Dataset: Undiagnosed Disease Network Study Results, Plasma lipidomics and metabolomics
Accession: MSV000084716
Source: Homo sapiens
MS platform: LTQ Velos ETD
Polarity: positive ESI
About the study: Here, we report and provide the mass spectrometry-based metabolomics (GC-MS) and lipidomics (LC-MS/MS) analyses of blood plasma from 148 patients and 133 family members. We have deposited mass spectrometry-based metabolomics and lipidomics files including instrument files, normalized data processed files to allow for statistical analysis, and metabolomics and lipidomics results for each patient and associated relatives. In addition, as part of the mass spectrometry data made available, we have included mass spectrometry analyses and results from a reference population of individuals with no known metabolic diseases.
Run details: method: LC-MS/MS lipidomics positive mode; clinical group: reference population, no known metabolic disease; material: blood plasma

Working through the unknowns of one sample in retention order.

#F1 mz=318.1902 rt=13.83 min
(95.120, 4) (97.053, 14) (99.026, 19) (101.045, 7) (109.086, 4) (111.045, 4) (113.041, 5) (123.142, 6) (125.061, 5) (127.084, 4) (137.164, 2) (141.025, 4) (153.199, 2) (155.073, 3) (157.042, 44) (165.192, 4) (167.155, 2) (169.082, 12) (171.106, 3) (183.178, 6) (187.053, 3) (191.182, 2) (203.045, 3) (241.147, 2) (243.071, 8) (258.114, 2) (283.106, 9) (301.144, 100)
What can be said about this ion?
Composition C15H28NO6+; not identified further. This scan alone may not settle the call. Much of the strong signal is not assigned to this ion.

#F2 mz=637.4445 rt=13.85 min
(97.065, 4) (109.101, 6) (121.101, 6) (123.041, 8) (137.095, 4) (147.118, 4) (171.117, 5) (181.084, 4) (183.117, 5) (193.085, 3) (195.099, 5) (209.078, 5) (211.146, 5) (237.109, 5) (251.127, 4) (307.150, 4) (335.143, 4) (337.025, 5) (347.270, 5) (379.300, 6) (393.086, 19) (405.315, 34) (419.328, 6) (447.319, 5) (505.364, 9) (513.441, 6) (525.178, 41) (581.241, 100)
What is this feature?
By mass alone: 121.101 C9H13+, 109.101 C8H13+.

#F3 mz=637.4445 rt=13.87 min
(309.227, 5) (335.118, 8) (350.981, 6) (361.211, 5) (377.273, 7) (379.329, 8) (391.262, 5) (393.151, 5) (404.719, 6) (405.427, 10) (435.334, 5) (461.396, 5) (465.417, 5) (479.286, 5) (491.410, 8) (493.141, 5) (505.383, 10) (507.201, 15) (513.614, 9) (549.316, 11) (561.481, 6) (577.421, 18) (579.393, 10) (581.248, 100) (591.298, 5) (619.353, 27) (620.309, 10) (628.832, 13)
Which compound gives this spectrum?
Tentative composition C40H61O6+. Much of the strong signal is not assigned to this ion.

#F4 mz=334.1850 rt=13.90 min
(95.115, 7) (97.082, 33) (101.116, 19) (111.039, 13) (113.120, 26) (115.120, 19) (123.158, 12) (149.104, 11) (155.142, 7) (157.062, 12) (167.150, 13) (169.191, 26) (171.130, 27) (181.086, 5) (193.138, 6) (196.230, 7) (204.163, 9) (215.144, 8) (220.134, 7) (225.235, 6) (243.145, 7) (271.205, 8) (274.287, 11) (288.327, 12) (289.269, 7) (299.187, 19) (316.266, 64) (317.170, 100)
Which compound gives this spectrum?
Tentative composition C15H28NO7+. This scan alone may not settle the call.

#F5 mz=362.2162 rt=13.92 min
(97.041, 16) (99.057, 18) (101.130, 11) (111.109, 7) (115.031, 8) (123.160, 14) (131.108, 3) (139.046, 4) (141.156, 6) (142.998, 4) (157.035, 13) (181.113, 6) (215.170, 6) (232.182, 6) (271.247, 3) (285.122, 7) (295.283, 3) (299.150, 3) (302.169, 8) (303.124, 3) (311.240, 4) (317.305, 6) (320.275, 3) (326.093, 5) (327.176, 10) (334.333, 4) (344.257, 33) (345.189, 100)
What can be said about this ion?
Composition C17H32NO7+; not identified further. This scan alone may not settle the call.

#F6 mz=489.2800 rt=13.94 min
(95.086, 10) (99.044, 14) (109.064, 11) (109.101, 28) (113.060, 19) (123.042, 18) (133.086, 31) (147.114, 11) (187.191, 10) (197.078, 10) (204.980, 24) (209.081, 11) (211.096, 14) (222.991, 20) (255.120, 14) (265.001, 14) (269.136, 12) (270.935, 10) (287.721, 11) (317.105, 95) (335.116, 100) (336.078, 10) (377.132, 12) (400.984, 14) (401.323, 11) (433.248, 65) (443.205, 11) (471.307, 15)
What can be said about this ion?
By mass alone: 133.086 C6H13O3+, 113.060 C6H9O2+, 109.101 C8H13+, 99.044 C5H7O2+, 95.086 C7H11+. Often a marker: 133.086 (polyethylene glycol unit); isomers are possible.

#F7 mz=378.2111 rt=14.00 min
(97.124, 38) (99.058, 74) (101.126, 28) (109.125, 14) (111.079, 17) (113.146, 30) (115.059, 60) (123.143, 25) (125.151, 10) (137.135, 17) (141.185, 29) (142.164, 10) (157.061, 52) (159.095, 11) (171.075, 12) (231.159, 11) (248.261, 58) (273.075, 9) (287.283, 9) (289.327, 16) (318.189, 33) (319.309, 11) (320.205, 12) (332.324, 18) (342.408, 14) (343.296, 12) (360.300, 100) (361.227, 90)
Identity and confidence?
By mass alone: 171.075 C7H11N2O3+, 157.061 C6H9N2O3+.

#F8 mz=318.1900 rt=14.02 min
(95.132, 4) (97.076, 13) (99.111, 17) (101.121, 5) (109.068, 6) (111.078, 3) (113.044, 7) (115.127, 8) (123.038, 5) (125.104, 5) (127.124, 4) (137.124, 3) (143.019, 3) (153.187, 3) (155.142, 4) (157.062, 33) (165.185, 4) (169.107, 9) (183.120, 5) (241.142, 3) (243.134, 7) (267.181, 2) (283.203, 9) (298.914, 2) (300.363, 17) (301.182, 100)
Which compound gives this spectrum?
Composition C15H28NO6+; not identified further. This scan alone may not settle the call. Much of the strong signal is not assigned to this ion.

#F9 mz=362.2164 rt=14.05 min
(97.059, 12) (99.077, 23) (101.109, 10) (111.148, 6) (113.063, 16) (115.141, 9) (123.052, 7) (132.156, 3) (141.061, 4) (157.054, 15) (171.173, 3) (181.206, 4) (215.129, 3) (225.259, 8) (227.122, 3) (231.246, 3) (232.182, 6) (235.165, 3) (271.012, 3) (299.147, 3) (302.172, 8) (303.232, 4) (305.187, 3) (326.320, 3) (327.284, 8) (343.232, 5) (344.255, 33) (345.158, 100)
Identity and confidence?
Tentative composition C17H32NO7+. This scan alone may not settle the call.

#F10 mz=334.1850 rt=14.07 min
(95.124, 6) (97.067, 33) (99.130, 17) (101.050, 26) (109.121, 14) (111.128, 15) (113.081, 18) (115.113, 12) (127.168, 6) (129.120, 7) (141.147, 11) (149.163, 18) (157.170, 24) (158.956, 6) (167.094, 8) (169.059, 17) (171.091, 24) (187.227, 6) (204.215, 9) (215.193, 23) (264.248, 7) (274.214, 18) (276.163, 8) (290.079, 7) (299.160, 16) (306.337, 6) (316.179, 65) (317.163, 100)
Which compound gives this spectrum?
Tentative composition C15H28NO7+. This scan alone may not settle the call.

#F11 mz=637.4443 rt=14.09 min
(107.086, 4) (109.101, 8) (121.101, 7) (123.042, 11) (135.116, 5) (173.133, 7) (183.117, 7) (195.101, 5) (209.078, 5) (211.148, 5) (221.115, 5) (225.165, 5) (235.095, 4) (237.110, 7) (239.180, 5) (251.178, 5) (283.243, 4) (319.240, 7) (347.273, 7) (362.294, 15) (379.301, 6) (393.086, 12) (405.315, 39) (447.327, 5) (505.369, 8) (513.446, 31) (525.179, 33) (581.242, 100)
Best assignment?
By mass alone: 173.133 C13H17+, 121.101 C9H13+, 109.101 C8H13+.

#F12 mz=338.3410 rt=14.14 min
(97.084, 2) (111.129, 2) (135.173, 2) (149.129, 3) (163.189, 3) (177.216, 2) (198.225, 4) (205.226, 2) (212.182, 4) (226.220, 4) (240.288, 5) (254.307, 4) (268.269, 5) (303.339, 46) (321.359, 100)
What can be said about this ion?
Composition C22H44NO+; not identified further. This scan alone may not settle the call. Much of the strong signal is not assigned to this ion.

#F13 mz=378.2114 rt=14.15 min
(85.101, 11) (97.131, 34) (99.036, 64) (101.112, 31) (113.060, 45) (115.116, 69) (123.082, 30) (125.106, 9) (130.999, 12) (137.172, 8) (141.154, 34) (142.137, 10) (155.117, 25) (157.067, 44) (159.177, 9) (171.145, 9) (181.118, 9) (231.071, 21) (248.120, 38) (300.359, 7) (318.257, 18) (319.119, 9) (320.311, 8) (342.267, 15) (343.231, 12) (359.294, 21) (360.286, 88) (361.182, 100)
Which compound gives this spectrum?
By mass alone: 155.117 C8H15N2O+, 113.060 C6H9O2+, 85.101 C6H13+.

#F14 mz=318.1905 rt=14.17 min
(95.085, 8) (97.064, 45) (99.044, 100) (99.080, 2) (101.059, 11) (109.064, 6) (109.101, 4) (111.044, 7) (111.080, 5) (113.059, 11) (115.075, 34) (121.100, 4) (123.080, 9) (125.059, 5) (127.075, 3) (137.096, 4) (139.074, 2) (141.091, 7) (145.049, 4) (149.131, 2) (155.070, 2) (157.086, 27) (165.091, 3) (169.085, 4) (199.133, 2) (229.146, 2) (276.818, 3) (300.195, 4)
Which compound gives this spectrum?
C15H28NO6+; most likely C15H24O6 as [M+NH4]+. No structure assigned.
Peaks: 95.085 C7H11+; 97.064 C6H9O+; 99.044 C5H7O2+; 101.059 C5H9O2+; 109.064 C7H9O+; 111.044 C6H7O2+; 111.080 C7H11O+; 113.059 C6H9O2+; 115.075 C6H11O2+; 121.100 C9H13+; 123.080 C8H11O+; 125.059 C7H9O2+; 137.096 C9H13O+; 141.091 C8H13O2+; 157.086 C8H13O3+
Chance of each structure for C15H24O6 [M+NH4]+: CC=COC1C(C2COC(C)(C)O2)OC2OC(C)(C)OC21 (11%); other (89%)

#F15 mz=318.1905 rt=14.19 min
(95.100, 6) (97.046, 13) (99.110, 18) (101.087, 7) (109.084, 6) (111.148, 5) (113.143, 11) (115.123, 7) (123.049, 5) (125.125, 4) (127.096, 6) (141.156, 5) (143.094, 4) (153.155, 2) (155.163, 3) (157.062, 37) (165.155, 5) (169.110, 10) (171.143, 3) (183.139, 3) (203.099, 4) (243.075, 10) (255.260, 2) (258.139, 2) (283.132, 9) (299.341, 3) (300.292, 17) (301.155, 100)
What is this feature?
Composition C15H28NO6+; not identified further. This scan alone may not settle the call. Much of the strong signal is not assigned to this ion.

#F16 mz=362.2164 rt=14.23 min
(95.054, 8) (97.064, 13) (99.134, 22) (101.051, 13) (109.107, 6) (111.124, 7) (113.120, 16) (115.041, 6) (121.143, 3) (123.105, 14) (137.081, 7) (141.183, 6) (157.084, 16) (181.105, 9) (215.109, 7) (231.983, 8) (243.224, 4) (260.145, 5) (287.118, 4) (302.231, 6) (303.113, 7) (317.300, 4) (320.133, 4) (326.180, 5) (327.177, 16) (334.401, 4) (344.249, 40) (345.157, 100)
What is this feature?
Composition C17H32NO7+; not identified further. This scan alone may not settle the call.

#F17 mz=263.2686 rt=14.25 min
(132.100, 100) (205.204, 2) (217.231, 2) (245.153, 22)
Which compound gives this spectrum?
Tentative composition C14H35N2O2+. This scan alone may not settle the call.

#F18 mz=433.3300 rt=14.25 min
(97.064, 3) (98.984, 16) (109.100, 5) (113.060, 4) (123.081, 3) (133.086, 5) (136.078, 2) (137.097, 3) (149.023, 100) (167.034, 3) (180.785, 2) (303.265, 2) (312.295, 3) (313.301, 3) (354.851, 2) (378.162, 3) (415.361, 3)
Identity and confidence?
C27H45O4+; most likely C27H44O4 as [M+H]+. No structure assigned. Class: Benzene and substituted derivatives. This scan alone may not settle the call.
Peaks: 109.100 C8H13+; 149.023 C8H5O3+

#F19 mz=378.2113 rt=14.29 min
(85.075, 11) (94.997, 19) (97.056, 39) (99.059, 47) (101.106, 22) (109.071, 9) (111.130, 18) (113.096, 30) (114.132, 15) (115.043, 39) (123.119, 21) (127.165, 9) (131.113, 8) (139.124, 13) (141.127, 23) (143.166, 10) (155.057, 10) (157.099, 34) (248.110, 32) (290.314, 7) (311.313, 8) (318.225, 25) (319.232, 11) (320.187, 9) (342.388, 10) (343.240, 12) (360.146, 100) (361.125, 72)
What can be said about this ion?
By mass alone: 141.127 C9H17O+, 113.096 C7H13O+.
